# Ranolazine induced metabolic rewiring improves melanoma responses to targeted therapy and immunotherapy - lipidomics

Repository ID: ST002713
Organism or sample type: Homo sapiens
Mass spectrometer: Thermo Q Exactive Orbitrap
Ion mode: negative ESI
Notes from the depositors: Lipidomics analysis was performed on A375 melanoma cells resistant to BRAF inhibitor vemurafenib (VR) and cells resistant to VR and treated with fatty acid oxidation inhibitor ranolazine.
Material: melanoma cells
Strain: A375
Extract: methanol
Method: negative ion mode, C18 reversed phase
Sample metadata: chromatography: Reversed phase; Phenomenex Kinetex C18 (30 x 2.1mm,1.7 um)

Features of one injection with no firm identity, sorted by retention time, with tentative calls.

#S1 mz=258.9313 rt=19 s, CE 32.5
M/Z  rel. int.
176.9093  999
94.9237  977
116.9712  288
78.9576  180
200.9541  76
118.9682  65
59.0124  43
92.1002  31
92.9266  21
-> Reads as inorganic or metal-containing ion. The spectrum may be mixed.

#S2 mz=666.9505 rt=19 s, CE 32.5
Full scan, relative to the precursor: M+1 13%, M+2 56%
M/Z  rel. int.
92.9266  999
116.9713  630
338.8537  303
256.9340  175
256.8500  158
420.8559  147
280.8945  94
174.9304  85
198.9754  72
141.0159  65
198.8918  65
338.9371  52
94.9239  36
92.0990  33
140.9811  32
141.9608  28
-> Reads as inorganic or metal-containing ion.

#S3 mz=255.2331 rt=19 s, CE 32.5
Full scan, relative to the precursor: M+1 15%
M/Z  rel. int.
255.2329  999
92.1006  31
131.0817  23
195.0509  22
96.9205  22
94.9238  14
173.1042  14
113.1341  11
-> Best ion formula, uncertain: C16H31O2-.

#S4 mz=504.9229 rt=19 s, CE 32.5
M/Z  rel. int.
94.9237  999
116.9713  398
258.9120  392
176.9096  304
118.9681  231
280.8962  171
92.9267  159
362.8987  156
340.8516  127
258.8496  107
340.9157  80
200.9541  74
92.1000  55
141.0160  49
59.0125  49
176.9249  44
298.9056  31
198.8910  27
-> Reads as inorganic or metal-containing ion. The spectrum may be mixed.

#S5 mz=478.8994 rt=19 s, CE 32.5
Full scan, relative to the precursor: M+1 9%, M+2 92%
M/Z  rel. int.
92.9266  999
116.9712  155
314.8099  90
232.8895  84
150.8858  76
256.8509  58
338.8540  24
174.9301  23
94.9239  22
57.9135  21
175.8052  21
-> Reads as inorganic or metal-containing ion.

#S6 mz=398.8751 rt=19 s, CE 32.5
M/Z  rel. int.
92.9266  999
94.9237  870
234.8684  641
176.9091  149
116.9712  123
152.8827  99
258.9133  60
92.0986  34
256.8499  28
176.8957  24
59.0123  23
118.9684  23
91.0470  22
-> Reads as inorganic or metal-containing ion. The spectrum may be mixed.

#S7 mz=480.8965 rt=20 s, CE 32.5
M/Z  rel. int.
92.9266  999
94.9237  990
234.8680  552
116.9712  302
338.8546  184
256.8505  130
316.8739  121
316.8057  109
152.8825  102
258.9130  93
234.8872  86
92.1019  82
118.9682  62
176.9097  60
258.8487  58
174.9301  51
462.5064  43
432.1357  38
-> Reads as inorganic or metal-containing ion. The spectrum may be mixed.

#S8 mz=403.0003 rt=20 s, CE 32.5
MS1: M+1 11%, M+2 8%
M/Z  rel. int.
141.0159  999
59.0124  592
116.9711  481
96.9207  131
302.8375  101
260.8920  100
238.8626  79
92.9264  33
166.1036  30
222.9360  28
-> Reads as salt cluster ion (C8H15O12PNa3-). A better scan would help confirm this.
